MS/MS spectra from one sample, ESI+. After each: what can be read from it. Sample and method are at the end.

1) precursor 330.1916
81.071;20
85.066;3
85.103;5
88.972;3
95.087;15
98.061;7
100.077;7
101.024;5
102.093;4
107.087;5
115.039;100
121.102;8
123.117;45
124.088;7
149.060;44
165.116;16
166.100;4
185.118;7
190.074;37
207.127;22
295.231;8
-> Tentative composition C16H28NO6+. This ion alone may not settle the call. Retention 4.1 min.
Peak formulas, by exact mass: 98.061 C5H8NO+; 100.077 C5H10NO+; 101.024 C4H5O3+; 107.087 C8H11+; 115.039 C5H7O3+; 121.102 C9H13+; 149.060 C9H9O2+; 165.116 C10H15NO+•; 185.118 C10H17O3+

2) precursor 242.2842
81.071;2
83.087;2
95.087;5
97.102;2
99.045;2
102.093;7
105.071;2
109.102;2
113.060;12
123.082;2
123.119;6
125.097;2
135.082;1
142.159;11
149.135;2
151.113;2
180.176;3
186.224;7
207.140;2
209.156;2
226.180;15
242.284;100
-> Composition C16H36N+; not identified further. Retention 4.2 min.

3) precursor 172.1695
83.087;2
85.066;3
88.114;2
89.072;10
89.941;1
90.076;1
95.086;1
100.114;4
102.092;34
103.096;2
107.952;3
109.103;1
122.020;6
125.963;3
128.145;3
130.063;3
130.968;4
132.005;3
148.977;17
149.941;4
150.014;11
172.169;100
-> Ion C10H22NO+, likely [M+H]+ of C10H21NO; structure open. Retention 4.0 min.

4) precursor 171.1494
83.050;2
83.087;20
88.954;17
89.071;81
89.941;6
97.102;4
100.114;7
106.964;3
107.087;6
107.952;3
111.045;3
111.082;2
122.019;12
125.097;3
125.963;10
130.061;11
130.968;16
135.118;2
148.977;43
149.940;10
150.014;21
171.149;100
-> Ion C9H19N2O+, likely [M+H]+ of C9H18N2O; structure open. Retention 4.1 min.

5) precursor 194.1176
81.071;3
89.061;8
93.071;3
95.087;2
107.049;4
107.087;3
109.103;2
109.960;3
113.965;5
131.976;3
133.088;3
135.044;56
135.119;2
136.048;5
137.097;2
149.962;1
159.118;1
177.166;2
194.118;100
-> Composition C11H16NO2+; not identified further. This scan alone may not settle the call. Retention 4.0 min.
Peak formulas, by exact mass: 107.049 C7H7O+ (C4H9NO lost); 135.044 C8H7O2+ (C3H9N lost); 194.118 C11H16NO2+ precursor

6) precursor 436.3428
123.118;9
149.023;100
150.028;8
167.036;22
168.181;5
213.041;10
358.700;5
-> Ion C26H46NO4+, likely [M+NH4]+ of C26H42O4; structure open. Likely class: Benzene and substituted derivatives. Retention 4.3 min.
Peak formulas, by exact mass: 149.023 C8H5O3+
Possible structures for C26H42O4 [M+NH4]+ (probability): Dinonyl phthalate, CCCCCCCCCOC(=O)c1ccccc1C(=O)OCCCCCCCCC (0.10); dinonan-2-yl benzene-1,3-dicarboxylate, CCCCCCCC(C)OC(=O)c1cccc(C(=O)OC(C)CCCCCCC)c1 (0.03); Di(2,6-dimethyl-4-heptyl) phthalate, CC(C)CC(CC(C)C)OC(=O)c1ccccc1C(=O)OC(CC(C)C)CC(C)C (0.03); none of these (0.84)

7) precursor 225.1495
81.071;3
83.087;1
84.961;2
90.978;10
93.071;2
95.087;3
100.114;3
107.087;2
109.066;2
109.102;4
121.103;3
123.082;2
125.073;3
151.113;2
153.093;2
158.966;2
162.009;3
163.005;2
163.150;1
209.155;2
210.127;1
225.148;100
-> Composition C13H21O3+; not identified further. This scan alone may not settle the call. Retention 4.2 min.

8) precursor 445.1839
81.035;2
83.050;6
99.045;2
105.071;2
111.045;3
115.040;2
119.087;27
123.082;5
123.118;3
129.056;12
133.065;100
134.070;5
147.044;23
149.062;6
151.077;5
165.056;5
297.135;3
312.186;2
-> Tentative composition C24H29O8+. This scan alone may not settle the call. Retention 4.2 min.
Peak formulas, by exact mass: 133.065 C9H9O+; 147.044 C9H7O2+

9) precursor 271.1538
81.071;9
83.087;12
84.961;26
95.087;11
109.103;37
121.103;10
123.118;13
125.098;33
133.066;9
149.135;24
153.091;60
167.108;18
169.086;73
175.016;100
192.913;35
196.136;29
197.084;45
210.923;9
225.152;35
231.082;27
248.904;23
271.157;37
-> Ion C14H23O5+, likely [M+H]+ of C14H22O5; structure open. Some main peaks are unassigned, so the spectrum may be mixed. Retention 4.0 min.

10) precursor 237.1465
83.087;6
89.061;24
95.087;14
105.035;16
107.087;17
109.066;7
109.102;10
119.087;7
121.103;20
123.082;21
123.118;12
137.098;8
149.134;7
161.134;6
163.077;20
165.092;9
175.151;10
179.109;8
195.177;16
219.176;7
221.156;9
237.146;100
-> Tentative composition C12H22NaO3+. This ion alone may not settle the call. Retention 4.0 min.

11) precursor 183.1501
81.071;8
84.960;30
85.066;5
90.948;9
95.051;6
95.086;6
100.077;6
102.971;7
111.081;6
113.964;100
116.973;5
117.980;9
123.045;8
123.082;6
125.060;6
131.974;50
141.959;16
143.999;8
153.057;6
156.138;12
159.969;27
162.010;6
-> Tentative composition C10H19N2O+. This spectrum alone may not be enough to confirm it. Some main peaks are unassigned, so the spectrum may be mixed. Retention 3.9 min.

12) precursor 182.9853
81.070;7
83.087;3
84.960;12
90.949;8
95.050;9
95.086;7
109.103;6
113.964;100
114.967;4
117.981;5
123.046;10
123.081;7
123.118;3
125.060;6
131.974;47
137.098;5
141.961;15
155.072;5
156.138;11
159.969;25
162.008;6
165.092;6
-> Likely inorganic or metal-containing ion. Retention 4.2 min.

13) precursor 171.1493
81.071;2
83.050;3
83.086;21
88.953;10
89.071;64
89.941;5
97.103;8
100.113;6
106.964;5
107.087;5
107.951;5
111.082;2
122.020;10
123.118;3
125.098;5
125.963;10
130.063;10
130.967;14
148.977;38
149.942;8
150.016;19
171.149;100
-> Ion C9H19N2O+, likely [M+H]+ of C9H18N2O; structure open. Retention 4.3 min.

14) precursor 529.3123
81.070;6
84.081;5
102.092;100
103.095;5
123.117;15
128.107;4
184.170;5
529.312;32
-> Fragments with one fitting formula: 102.092 C5H12NO+, 84.081 C5H10N+, 81.070 C6H9+. Formula candidates: C26H45N2O9+, score 0.37. Retention 4.0 min.

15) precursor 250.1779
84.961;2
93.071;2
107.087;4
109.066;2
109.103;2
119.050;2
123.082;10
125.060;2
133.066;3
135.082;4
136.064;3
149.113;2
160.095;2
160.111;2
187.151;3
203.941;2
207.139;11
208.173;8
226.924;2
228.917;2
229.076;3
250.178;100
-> Composition C13H25NNaO2+; not identified further. This ion alone may not settle the call. Retention 4.0 min.

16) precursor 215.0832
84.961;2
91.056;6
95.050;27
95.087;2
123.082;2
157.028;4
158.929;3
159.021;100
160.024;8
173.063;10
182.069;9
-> Neutral losses: C4H8 to 159.021. Fragments with one fitting formula: 95.050 C6H7O+. Retention 4.3 min.

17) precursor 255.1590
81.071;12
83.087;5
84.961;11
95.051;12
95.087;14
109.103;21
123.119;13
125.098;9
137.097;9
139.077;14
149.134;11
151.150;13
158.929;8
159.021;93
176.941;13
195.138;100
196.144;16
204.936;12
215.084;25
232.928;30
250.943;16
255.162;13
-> Composition C14H23O4+; not identified further. This scan alone may not settle the call. Some main peaks are unassigned, so the spectrum may be mixed. Retention 4.3 min.

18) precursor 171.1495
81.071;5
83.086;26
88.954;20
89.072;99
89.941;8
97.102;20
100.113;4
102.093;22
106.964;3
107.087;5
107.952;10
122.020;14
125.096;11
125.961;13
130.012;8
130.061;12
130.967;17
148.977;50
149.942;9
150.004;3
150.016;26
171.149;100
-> Ion C9H19N2O+, likely [M+H]+ of C9H18N2O; structure open. Retention 4.0 min.

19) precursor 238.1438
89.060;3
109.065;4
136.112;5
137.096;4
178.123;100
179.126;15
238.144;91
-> Ion C13H20NO3+, likely [M+H]+ of C13H19NO3; structure open. Retention 4.2 min.
Peak formulas, by exact mass: 109.065 C7H9O+; 136.112 C9H14N+; 178.123 C11H16NO+ (C2H4O2 lost); 238.144 C13H20NO3+ precursor

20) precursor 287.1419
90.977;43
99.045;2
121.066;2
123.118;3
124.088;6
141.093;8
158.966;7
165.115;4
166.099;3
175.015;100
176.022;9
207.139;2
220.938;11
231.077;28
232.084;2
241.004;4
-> Tentative composition C14H24O4P+. Retention 4.0 min.
Peak formulas, by exact mass: 175.015 C6H8O4P+; 231.077 C10H16O4P+ (C4H8 lost)
Possible structures for C14H23O4P [M+H]+ (probability): dibutyl phenyl phosphate, CCCCOP(=O)(OCCCC)Oc1ccccc1 (0.38); none of these (0.62)

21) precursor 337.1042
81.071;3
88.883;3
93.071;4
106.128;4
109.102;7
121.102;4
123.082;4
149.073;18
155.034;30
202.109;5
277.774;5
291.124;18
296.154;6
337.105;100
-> Composition C18H18NaO5+; not identified further. This ion alone may not settle the call. Retention 4.1 min.

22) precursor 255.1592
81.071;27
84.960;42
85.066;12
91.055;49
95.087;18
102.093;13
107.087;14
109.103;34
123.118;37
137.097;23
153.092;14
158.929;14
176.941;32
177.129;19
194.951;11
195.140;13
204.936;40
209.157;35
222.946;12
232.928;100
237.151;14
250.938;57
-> Fragments with one fitting formula: 153.092 C9H13O2+, 107.087 C8H11+, 91.055 C7H7+. Commonly read as 91.055 (benzyl or tropylium), though other structures fit. Retention 4.1 min.

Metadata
Listed for the study as a whole: Homo sapiens, environmental samples
Acquired on: Orbitrap (Q-Exactive)
Preparation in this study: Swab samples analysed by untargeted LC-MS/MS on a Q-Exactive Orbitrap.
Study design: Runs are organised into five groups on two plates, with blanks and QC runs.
Material: swab
